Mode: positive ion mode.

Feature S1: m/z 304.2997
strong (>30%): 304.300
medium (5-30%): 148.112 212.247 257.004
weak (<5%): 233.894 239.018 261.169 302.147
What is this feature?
Best ion formula, uncertain: C21H38N+. Observed at 12.0 min.

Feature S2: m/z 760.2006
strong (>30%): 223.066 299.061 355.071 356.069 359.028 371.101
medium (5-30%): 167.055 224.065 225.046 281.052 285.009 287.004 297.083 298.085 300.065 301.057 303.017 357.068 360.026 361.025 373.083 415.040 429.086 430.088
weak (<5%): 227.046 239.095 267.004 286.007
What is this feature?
Reads as siloxane background ion. (p = 0.95). Observed at 12.0 min.

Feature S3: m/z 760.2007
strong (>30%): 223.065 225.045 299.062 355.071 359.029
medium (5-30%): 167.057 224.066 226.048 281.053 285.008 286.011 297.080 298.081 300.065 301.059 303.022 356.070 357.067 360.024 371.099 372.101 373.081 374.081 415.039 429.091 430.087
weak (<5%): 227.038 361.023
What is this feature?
Reads as siloxane background ion. (p = 0.95). Observed at 12.0 min.

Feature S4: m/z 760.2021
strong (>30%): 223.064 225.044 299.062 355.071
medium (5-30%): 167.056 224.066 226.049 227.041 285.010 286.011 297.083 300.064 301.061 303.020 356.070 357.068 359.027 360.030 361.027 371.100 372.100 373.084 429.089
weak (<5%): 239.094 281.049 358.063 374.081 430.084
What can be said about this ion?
Reads as siloxane background ion. (p = 0.95). Observed at 12.0 min.

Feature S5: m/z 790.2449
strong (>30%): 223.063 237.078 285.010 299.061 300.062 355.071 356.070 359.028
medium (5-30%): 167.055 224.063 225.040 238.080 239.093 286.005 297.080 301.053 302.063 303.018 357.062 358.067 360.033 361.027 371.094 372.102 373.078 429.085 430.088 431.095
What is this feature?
Reads as siloxane background ion. (p = 0.95). Observed at 12.1 min.

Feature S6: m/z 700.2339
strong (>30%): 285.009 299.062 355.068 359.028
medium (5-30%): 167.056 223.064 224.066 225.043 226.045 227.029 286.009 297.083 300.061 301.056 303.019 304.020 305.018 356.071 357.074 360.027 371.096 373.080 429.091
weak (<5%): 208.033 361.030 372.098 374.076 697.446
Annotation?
Reads as siloxane background ion. (p = 0.95). Observed at 12.2 min.

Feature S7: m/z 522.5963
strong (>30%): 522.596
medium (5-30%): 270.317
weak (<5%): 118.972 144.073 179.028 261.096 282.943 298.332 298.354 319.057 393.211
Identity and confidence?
Composition C36H76N+; not identified further. Observed at 12.2 min.

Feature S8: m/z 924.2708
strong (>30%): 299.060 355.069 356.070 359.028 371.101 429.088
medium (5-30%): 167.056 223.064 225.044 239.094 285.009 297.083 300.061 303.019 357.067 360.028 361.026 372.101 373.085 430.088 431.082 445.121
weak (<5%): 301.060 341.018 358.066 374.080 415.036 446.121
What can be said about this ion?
Reads as siloxane background ion. (p = 0.95). Observed at 12.3 min.

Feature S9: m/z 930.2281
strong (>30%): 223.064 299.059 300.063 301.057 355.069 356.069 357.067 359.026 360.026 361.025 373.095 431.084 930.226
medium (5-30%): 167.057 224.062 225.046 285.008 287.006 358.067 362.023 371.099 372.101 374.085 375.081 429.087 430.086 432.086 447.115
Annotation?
Reads as siloxane background ion. A better scan would help confirm this. (p = 0.93). Observed at 12.4 min.

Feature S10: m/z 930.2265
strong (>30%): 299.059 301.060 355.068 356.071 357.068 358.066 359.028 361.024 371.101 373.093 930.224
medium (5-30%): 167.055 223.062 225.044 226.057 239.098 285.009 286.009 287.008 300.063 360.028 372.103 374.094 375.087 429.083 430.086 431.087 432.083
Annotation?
Reads as siloxane background ion. A better scan would help confirm this. (p = 0.93). Observed at 12.4 min.

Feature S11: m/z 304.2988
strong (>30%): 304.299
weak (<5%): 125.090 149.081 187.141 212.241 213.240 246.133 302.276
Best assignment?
Best ion formula, uncertain: C21H38N+. Observed at 12.5 min.

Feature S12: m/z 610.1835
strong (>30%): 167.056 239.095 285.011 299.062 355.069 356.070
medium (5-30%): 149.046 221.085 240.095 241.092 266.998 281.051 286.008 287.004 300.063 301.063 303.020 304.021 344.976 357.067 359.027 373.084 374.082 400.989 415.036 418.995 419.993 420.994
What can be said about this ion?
Reads as siloxane background ion. (p = 0.95). Observed at 12.6 min.

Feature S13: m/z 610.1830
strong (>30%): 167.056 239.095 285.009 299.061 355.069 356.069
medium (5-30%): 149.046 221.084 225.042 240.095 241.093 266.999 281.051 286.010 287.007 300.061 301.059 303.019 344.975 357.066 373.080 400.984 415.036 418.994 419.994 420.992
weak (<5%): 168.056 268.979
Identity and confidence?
Reads as siloxane background ion. (p = 0.95). Observed at 12.6 min.

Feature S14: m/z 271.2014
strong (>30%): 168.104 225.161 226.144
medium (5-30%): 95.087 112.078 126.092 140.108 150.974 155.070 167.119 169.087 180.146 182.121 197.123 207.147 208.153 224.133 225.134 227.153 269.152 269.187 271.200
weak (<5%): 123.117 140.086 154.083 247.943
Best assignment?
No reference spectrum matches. No formula scored well. Precursor loses C2H7N to 226.144. Small ions: 155.070 C8H11O3+, 126.092 C7H12NO+. Observed at 12.7 min.

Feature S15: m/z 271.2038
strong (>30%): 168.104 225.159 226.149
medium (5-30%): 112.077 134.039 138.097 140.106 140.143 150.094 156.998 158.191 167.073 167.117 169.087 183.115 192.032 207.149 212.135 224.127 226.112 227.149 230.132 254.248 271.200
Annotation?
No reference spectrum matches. No formula scored well. Small ions: 158.191 C10H24N+. Observed at 12.8 min.

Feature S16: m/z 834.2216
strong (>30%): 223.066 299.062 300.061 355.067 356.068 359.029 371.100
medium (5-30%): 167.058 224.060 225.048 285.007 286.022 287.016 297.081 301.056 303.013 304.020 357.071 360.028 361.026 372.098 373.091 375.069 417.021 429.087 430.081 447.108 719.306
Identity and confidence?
Reads as siloxane background ion. (p = 0.95). Observed at 12.8 min.

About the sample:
Mass spectrometer: maXis
Method: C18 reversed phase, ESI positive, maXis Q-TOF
Run type: blank
Data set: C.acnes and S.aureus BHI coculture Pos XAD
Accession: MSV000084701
